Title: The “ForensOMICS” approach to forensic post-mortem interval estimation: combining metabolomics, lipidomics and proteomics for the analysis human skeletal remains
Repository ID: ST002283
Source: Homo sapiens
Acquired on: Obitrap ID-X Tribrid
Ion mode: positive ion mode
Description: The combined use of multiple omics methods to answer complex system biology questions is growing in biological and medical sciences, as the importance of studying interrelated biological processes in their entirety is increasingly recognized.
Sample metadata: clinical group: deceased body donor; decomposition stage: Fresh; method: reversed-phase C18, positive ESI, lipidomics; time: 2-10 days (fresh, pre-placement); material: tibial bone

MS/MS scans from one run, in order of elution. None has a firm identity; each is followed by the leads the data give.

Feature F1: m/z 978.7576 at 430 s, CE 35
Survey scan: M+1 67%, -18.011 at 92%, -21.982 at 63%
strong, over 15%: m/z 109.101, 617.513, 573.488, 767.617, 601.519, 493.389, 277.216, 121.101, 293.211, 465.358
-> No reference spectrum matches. No confident formula. Low-mass fragments fit 121.101 C9H13+, 109.101 C8H13+.

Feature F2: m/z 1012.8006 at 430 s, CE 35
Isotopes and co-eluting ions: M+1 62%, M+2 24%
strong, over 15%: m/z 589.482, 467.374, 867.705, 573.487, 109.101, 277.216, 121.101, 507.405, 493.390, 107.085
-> Best ion formula, uncertain: C58H110NO12+. A better scan would help confirm this. Estimated probability 0.75.
Peaks: m/z 107.085 C8H11+; m/z 109.101 C8H13+; m/z 121.101 C9H13+; m/z 277.216 C18H29O2+; m/z 467.374 C28H51O5+; m/z 493.390 C33H51NO2+•; m/z 573.487 C37H65O4+; m/z 589.482 C37H65O5+; m/z 867.705 C55H95O7+

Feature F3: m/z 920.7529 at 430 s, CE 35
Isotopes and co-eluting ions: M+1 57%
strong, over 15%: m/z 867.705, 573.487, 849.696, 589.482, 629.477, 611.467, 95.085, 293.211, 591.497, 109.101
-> Best ion formula, uncertain: C55H102NO9+.
Peaks: m/z 95.085 C7H11+; m/z 109.101 C8H13+; m/z 293.211 C18H29O3+; m/z 573.487 C37H65O4+; m/z 589.482 C37H65O5+; m/z 591.497 C37H67O5+; m/z 849.696 C55H93O6+; m/z 867.705 C55H95O7+

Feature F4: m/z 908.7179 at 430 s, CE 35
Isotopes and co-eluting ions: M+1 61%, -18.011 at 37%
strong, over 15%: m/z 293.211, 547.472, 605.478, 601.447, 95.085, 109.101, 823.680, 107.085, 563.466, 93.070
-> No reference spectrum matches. No confident formula. Low-mass fragments fit 109.101 C8H13+, 107.085 C8H11+, 95.085 C7H11+, 93.070 C7H9+.

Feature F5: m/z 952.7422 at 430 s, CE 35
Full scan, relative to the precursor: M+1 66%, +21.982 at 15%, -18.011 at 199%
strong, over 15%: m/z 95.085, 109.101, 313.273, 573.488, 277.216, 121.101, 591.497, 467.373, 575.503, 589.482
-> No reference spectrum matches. No confident formula. Low-mass fragments fit 121.101 C9H13+, 109.101 C8H13+, 95.085 C7H11+.

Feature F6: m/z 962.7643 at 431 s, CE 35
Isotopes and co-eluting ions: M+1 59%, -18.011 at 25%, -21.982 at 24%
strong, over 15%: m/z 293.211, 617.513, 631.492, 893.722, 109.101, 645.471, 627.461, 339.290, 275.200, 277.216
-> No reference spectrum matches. No confident formula. Low-mass fragments fit 109.101 C8H13+.

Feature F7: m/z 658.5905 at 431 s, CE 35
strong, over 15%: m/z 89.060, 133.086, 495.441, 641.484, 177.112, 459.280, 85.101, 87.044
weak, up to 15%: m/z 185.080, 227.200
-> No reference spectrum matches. No confident formula. Low-mass fragments fit 89.060 C4H9O2+, 87.044 C4H7O2+, 85.101 C6H13+. Commonly read as 89.060 (polyethylene glycol unit), though other structures fit.

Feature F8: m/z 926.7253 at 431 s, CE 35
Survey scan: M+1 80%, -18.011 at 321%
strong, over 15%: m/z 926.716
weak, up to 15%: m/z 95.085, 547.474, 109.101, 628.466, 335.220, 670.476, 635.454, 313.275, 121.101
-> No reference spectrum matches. No confident formula. Low-mass fragments fit 121.101 C9H13+, 109.101 C8H13+, 95.085 C7H11+.

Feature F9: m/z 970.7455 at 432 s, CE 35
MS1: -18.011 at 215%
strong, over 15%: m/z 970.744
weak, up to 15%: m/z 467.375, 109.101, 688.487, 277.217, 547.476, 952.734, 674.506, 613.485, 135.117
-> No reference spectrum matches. No confident formula. Precursor loses H2O to 952.734. Low-mass fragments fit 135.117 C10H15+, 109.101 C8H13+.

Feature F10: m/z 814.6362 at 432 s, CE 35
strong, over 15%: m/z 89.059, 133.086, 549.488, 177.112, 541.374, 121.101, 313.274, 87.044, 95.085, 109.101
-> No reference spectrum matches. No confident formula. Low-mass fragments fit 121.101 C9H13+, 109.101 C8H13+, 95.085 C7H11+, 89.059 C4H9O2+, 87.044 C4H7O2+. Commonly read as 89.059 (polyethylene glycol unit), though other structures fit. The spectrum may be mixed.

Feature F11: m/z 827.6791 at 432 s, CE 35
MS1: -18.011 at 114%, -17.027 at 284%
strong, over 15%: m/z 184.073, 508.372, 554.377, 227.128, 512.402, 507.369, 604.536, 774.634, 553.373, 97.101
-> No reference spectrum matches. No confident formula. Low-mass fragments fit 97.101 C7H13+.

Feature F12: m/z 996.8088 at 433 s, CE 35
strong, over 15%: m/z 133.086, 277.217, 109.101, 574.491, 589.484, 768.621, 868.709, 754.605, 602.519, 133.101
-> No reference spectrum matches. No confident formula. Low-mass fragments fit 109.101 C8H13+.

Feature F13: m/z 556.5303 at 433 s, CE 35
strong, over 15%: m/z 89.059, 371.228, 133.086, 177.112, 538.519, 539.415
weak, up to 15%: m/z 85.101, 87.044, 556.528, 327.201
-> Best ion formula, uncertain: C34H70NO4+. Estimated probability 0.66.
Peaks: m/z 85.101 C6H13+; m/z 87.044 C4H7O2+; m/z 538.519 C34H68NO3+; m/z 556.528 precursor

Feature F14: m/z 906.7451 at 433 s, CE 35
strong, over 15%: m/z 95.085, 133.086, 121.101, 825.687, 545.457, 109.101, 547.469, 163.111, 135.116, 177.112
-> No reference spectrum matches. No confident formula. Low-mass fragments fit 163.111 C11H15O+, 135.116 C10H15+, 121.101 C9H13+, 109.101 C8H13+, 95.085 C7H11+.

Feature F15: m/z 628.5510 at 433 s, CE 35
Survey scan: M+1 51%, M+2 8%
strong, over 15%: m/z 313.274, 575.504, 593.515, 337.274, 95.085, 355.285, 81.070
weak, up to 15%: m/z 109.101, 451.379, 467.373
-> Likely formula C37H70O6 ([M+NH4]+, ion C37H74NO6+). Estimated probability 0.99.
Peaks: m/z 81.070 C6H9+; m/z 95.085 C7H11+; m/z 109.101 C8H13+; m/z 313.274 C19H37O3+; m/z 337.274 C21H37O3+; m/z 355.285 C21H39O4+; m/z 575.504 C37H67O4+; m/z 593.515 C37H69O5+
